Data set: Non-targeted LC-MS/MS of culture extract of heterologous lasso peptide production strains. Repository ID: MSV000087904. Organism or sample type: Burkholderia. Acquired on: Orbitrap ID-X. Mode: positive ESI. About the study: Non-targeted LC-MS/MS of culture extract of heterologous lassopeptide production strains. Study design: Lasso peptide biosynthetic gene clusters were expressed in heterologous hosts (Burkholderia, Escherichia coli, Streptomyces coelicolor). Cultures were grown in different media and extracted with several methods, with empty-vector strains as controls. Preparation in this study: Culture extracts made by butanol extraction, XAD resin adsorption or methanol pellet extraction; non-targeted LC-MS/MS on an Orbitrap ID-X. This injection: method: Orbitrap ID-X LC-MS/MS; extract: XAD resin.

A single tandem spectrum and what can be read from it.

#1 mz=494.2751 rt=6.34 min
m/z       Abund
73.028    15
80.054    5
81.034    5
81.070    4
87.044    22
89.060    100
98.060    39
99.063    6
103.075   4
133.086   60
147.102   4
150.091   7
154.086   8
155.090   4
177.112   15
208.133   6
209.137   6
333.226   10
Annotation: Ion formula probably C26H40NO8+. A better scan would help confirm this. (p = 0.90).
Fragment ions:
m/z 73.028 C3H5O2+
m/z 81.034 C5H5O+
m/z 81.070 C6H9+
m/z 87.044 C4H7O2+
m/z 89.060 C4H9O2+
m/z 98.060 C5H8NO+
m/z 103.075 C5H11O2+
m/z 147.102 C7H15O3+
m/z 150.091 C9H12NO+
m/z 154.086 C8H12NO2+
m/z 177.112 C8H17O4+
m/z 208.133 C12H18NO2+
